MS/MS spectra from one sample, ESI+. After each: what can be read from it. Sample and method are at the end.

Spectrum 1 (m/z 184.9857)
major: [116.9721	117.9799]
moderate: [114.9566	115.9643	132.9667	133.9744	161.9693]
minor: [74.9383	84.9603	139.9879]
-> Likely inorganic or metal-containing ion. Retention time: 10.4 min.

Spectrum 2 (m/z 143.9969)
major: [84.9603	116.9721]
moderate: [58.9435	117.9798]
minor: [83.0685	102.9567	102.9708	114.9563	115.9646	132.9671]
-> Likely inorganic or metal-containing ion. Retention time: 10.4 min.

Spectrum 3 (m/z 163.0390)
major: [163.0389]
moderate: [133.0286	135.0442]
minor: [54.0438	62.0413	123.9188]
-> The ion is C9H7O3+. Retention time: 10.5 min.
Annotated peaks: 163.0389 C9H7O3+ (precursor) | 135.0442 C8H7O2+ (CO lost) | 133.0286 C8H5O2+ (CH2O lost)
Possible structures (probability): 3-hydroxy-4-methoxy-3H-2-benzofuran-1-one, COc1cccc2c1C(O)OC2=O as [M+H-H2O]+ (0.28) | 3-hydroxy-1-benzofuran-6-carbaldehyde, O=Cc1ccc2c(O)coc2c1 as [M+H]+ (0.04) | 3-methyl-1-benzofuran-2,6-dione, CC1=C2C=CC(=O)C=C2OC1=O as [M+H]+ (0.04) | not listed (0.64)

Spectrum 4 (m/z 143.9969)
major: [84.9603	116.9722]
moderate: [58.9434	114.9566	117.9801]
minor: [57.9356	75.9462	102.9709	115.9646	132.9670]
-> Likely inorganic or metal-containing ion. Retention time: 10.3 min.

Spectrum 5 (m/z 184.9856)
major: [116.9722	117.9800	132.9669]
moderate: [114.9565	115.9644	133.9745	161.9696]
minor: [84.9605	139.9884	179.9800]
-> Likely inorganic or metal-containing ion. Retention time: 10.5 min.

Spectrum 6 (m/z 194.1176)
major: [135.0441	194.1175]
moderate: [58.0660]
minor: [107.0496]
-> [M]+ of C11H16NO2; best candidate, uncertain: (4-carboxyphenyl)methyl-trimethylazanium, C[N+](C)(C)Cc1ccc(C(=O)O)cc1. Retention time: 10.7 min.
Annotated peaks: 194.1175 C11H16NO2+ (precursor) | 135.0441 C8H7O2+ (C3H9N lost) | 107.0496 C7H7O+ (C4H9NO lost) | 58.0660 C3H8N+
Possible structures for C11H16NO2 [M]+ (probability): (4-carboxyphenyl)methyl-trimethylazanium, C[N+](C)(C)Cc1ccc(C(=O)O)cc1 (0.58) | (3-carboxyphenyl)methyl-trimethylazanium, C[N+](C)(C)Cc1cccc(C(=O)O)c1 (0.06) | not listed (0.36)

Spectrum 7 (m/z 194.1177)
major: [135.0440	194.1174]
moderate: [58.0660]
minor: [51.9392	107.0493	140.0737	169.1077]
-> [M]+ of C11H16NO2; best candidate, uncertain: (4-carboxyphenyl)methyl-trimethylazanium, C[N+](C)(C)Cc1ccc(C(=O)O)cc1. Retention time: 10.2 min.
Annotated peaks: 194.1174 C11H16NO2+ (precursor) | 135.0440 C8H7O2+ (C3H9N lost) | 107.0493 C7H7O+ (C4H9NO lost) | 58.0660 C3H8N+
Possible structures for C11H16NO2 [M]+ (probability): (4-carboxyphenyl)methyl-trimethylazanium, C[N+](C)(C)Cc1ccc(C(=O)O)cc1 (0.58) | (3-carboxyphenyl)methyl-trimethylazanium, C[N+](C)(C)Cc1cccc(C(=O)O)c1 (0.06) | not listed (0.36)

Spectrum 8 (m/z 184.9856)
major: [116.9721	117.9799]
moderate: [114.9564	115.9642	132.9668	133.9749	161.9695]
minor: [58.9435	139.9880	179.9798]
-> Likely inorganic or metal-containing ion. Retention time: 10.6 min.

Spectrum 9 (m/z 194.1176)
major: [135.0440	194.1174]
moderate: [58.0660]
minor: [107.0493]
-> [M]+ of C11H16NO2; best candidate, uncertain: (4-carboxyphenyl)methyl-trimethylazanium, C[N+](C)(C)Cc1ccc(C(=O)O)cc1. Retention time: 10.5 min.
Annotated peaks: 194.1174 C11H16NO2+ (precursor) | 135.0440 C8H7O2+ (C3H9N lost) | 107.0493 C7H7O+ (C4H9NO lost) | 58.0660 C3H8N+
Possible structures for C11H16NO2 [M]+ (probability): (4-carboxyphenyl)methyl-trimethylazanium, C[N+](C)(C)Cc1ccc(C(=O)O)cc1 (0.58) | (3-carboxyphenyl)methyl-trimethylazanium, C[N+](C)(C)Cc1cccc(C(=O)O)c1 (0.06) | not listed (0.36)

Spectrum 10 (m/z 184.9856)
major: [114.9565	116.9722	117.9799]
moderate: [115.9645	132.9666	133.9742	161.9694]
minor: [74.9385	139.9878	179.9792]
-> Likely inorganic or metal-containing ion. Retention time: 10.5 min.

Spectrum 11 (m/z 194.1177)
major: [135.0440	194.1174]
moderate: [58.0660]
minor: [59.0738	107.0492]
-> [M]+ of C11H16NO2; best candidate, uncertain: (4-carboxyphenyl)methyl-trimethylazanium, C[N+](C)(C)Cc1ccc(C(=O)O)cc1. Retention time: 10.7 min.
Annotated peaks: 194.1174 C11H16NO2+ (precursor) | 135.0440 C8H7O2+ (C3H9N lost) | 107.0492 C7H7O+ (C4H9NO lost) | 58.0660 C3H8N+
Possible structures for C11H16NO2 [M]+ (probability): (4-carboxyphenyl)methyl-trimethylazanium, C[N+](C)(C)Cc1ccc(C(=O)O)cc1 (0.58) | (3-carboxyphenyl)methyl-trimethylazanium, C[N+](C)(C)Cc1cccc(C(=O)O)c1 (0.06) | not listed (0.36)

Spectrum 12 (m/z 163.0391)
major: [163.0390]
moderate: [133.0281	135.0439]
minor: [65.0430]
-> Likely formula C9H6O3 ([M+H]+, ion C9H7O3+). Retention time: 10.5 min.
Annotated peaks: 163.0390 C9H7O3+ (precursor) | 135.0439 C8H7O2+ (CO lost) | 133.0281 C8H5O2+ (CH2O lost)
Possible structures (probability): 3-hydroxy-4-methoxy-3H-2-benzofuran-1-one, COc1cccc2c1C(O)OC2=O as [M+H-H2O]+ (0.14) | 3-oxo-1H-2-benzofuran-5-carbaldehyde, O=Cc1ccc2c(c1)C(=O)OC2 as [M+H]+ (0.06) | not listed (0.80)

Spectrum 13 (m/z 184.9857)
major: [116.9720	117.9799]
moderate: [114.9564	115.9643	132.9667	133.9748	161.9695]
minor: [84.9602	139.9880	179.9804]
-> Likely inorganic or metal-containing ion. Retention time: 10.3 min.

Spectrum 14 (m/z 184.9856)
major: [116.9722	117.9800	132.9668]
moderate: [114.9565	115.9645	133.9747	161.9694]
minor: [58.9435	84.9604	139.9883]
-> Likely inorganic or metal-containing ion. Retention time: 10.6 min.

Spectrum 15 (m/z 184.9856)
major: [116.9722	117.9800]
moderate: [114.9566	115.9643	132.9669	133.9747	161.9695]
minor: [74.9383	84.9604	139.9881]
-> Likely inorganic or metal-containing ion. Retention time: 10.2 min.

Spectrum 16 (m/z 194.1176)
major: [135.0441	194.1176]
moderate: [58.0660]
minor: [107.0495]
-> [M]+ of C11H16NO2; best candidate, uncertain: (4-carboxyphenyl)methyl-trimethylazanium, C[N+](C)(C)Cc1ccc(C(=O)O)cc1. Retention time: 10.2 min.
Annotated peaks: 194.1176 C11H16NO2+ (precursor) | 135.0441 C8H7O2+ (C3H9N lost) | 107.0495 C7H7O+ (C4H9NO lost) | 58.0660 C3H8N+
Possible structures for C11H16NO2 [M]+ (probability): (4-carboxyphenyl)methyl-trimethylazanium, C[N+](C)(C)Cc1ccc(C(=O)O)cc1 (0.58) | (3-carboxyphenyl)methyl-trimethylazanium, C[N+](C)(C)Cc1cccc(C(=O)O)c1 (0.06) | not listed (0.36)

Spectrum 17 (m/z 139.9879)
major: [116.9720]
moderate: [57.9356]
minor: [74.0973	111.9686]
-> Likely inorganic or metal-containing ion. Retention time: 10.7 min.

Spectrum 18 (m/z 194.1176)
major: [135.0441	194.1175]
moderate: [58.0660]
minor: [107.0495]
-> [M]+ of C11H16NO2; best candidate, uncertain: (4-carboxyphenyl)methyl-trimethylazanium, C[N+](C)(C)Cc1ccc(C(=O)O)cc1. Retention time: 10.3 min.
Annotated peaks: 194.1175 C11H16NO2+ (precursor) | 135.0441 C8H7O2+ (C3H9N lost) | 107.0495 C7H7O+ (C4H9NO lost) | 58.0660 C3H8N+
Possible structures for C11H16NO2 [M]+ (probability): (4-carboxyphenyl)methyl-trimethylazanium, C[N+](C)(C)Cc1ccc(C(=O)O)cc1 (0.58) | (3-carboxyphenyl)methyl-trimethylazanium, C[N+](C)(C)Cc1cccc(C(=O)O)c1 (0.06) | not listed (0.36)

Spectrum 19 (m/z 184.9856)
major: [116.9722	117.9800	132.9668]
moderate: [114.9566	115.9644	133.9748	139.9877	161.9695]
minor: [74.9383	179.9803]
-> Likely inorganic or metal-containing ion. Retention time: 10.3 min.

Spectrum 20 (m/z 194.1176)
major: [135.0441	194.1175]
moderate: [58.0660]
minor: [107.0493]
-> [M]+ of C11H16NO2; best candidate, uncertain: (4-carboxyphenyl)methyl-trimethylazanium, C[N+](C)(C)Cc1ccc(C(=O)O)cc1. Retention time: 10.4 min.
Annotated peaks: 194.1175 C11H16NO2+ (precursor) | 135.0441 C8H7O2+ (C3H9N lost) | 107.0493 C7H7O+ (C4H9NO lost) | 58.0660 C3H8N+
Possible structures for C11H16NO2 [M]+ (probability): (4-carboxyphenyl)methyl-trimethylazanium, C[N+](C)(C)Cc1ccc(C(=O)O)cc1 (0.58) | (3-carboxyphenyl)methyl-trimethylazanium, C[N+](C)(C)Cc1cccc(C(=O)O)c1 (0.06) | not listed (0.36)

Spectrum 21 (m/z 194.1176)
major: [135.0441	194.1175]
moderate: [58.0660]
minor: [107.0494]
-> [M]+ of C11H16NO2; best candidate, uncertain: (4-carboxyphenyl)methyl-trimethylazanium, C[N+](C)(C)Cc1ccc(C(=O)O)cc1. Retention time: 10.6 min.
Annotated peaks: 194.1175 C11H16NO2+ (precursor) | 135.0441 C8H7O2+ (C3H9N lost) | 107.0494 C7H7O+ (C4H9NO lost) | 58.0660 C3H8N+
Possible structures for C11H16NO2 [M]+ (probability): (4-carboxyphenyl)methyl-trimethylazanium, C[N+](C)(C)Cc1ccc(C(=O)O)cc1 (0.58) | (3-carboxyphenyl)methyl-trimethylazanium, C[N+](C)(C)Cc1cccc(C(=O)O)c1 (0.06) | not listed (0.36)

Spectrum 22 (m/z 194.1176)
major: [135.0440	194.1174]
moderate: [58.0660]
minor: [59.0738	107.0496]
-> [M]+ of C11H16NO2; best candidate, uncertain: (4-carboxyphenyl)methyl-trimethylazanium, C[N+](C)(C)Cc1ccc(C(=O)O)cc1. Retention time: 10.3 min.
Annotated peaks: 194.1174 C11H16NO2+ (precursor) | 135.0440 C8H7O2+ (C3H9N lost) | 107.0496 C7H7O+ (C4H9NO lost) | 58.0660 C3H8N+
Possible structures for C11H16NO2 [M]+ (probability): (4-carboxyphenyl)methyl-trimethylazanium, C[N+](C)(C)Cc1ccc(C(=O)O)cc1 (0.58) | (3-carboxyphenyl)methyl-trimethylazanium, C[N+](C)(C)Cc1cccc(C(=O)O)c1 (0.06) | not listed (0.36)

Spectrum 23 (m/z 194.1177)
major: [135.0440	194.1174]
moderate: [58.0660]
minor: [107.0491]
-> [M]+ of C11H16NO2; best candidate, uncertain: (4-carboxyphenyl)methyl-trimethylazanium, C[N+](C)(C)Cc1ccc(C(=O)O)cc1. Retention time: 10.6 min.
Annotated peaks: 194.1174 C11H16NO2+ (precursor) | 135.0440 C8H7O2+ (C3H9N lost) | 107.0491 C7H7O+ (C4H9NO lost) | 58.0660 C3H8N+
Possible structures for C11H16NO2 [M]+ (probability): (4-carboxyphenyl)methyl-trimethylazanium, C[N+](C)(C)Cc1ccc(C(=O)O)cc1 (0.58) | (3-carboxyphenyl)methyl-trimethylazanium, C[N+](C)(C)Cc1cccc(C(=O)O)c1 (0.06) | not listed (0.36)

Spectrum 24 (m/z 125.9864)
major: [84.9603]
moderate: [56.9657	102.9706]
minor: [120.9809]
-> Reads as calcium adduct ion (CaC3H4NO2+). Retention time: 10.2 min.

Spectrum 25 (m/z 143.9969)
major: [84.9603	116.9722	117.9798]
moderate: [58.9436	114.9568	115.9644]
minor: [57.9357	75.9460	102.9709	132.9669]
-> Likely inorganic or metal-containing ion. Retention time: 10.3 min.

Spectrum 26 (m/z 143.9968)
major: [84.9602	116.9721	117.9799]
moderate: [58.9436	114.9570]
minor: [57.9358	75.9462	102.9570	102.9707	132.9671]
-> Likely inorganic or metal-containing ion. Retention time: 10.6 min.

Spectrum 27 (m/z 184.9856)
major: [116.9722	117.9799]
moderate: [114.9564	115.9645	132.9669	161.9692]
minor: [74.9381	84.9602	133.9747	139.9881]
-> Likely inorganic or metal-containing ion. Retention time: 10.6 min.

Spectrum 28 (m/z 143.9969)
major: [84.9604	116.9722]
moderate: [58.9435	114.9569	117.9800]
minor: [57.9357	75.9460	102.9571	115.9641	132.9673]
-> Likely inorganic or metal-containing ion. Retention time: 10.2 min.

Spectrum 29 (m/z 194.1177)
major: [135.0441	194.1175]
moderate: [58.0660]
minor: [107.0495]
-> [M]+ of C11H16NO2; best candidate, uncertain: (4-carboxyphenyl)methyl-trimethylazanium, C[N+](C)(C)Cc1ccc(C(=O)O)cc1. Retention time: 10.5 min.
Annotated peaks: 194.1175 C11H16NO2+ (precursor) | 135.0441 C8H7O2+ (C3H9N lost) | 107.0495 C7H7O+ (C4H9NO lost) | 58.0660 C3H8N+
Possible structures for C11H16NO2 [M]+ (probability): (4-carboxyphenyl)methyl-trimethylazanium, C[N+](C)(C)Cc1ccc(C(=O)O)cc1 (0.58) | (3-carboxyphenyl)methyl-trimethylazanium, C[N+](C)(C)Cc1cccc(C(=O)O)c1 (0.06) | not listed (0.36)

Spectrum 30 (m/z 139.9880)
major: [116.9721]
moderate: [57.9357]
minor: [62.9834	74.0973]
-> Likely inorganic or metal-containing ion. Retention time: 10.5 min.

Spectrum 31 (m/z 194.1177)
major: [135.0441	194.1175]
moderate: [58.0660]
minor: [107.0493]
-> [M]+ of C11H16NO2; best candidate, uncertain: (4-carboxyphenyl)methyl-trimethylazanium, C[N+](C)(C)Cc1ccc(C(=O)O)cc1. Retention time: 10.5 min.
Annotated peaks: 194.1175 C11H16NO2+ (precursor) | 135.0441 C8H7O2+ (C3H9N lost) | 107.0493 C7H7O+ (C4H9NO lost) | 58.0660 C3H8N+
Possible structures for C11H16NO2 [M]+ (probability): (4-carboxyphenyl)methyl-trimethylazanium, C[N+](C)(C)Cc1ccc(C(=O)O)cc1 (0.58) | (3-carboxyphenyl)methyl-trimethylazanium, C[N+](C)(C)Cc1cccc(C(=O)O)c1 (0.06) | not listed (0.36)

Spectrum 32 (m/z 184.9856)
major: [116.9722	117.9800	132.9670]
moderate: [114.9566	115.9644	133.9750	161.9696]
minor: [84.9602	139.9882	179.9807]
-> Likely inorganic or metal-containing ion. Retention time: 10.4 min.

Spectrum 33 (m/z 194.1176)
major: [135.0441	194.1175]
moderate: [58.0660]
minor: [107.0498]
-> [M]+ of C11H16NO2; best candidate, uncertain: (4-carboxyphenyl)methyl-trimethylazanium, C[N+](C)(C)Cc1ccc(C(=O)O)cc1. Retention time: 10.3 min.
Annotated peaks: 194.1175 C11H16NO2+ (precursor) | 135.0441 C8H7O2+ (C3H9N lost) | 107.0498 C7H7O+ (C4H9NO lost) | 58.0660 C3H8N+
Possible structures for C11H16NO2 [M]+ (probability): (4-carboxyphenyl)methyl-trimethylazanium, C[N+](C)(C)Cc1ccc(C(=O)O)cc1 (0.58) | (3-carboxyphenyl)methyl-trimethylazanium, C[N+](C)(C)Cc1cccc(C(=O)O)c1 (0.06) | not listed (0.36)

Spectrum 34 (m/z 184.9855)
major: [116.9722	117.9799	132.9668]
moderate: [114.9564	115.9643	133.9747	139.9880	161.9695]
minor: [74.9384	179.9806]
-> Likely inorganic or metal-containing ion. Retention time: 10.4 min.

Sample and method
Organism or sample type: Pueraria montana var. lobata
Acquired on: orbitrap Q-Exactive focus
Material: donor compartment buffer with extract after jejunum exposure
Treatment: exposed to porcine jejunum
Time: 100 min
Data set: 2107 absorption Pueraria montana lobata
Tags: Isoflavones, Pueraria montana var. lobata, intestinal permeability, intestinal biotransformation, Ussing chamber, untargeted mass spectrometry
Repository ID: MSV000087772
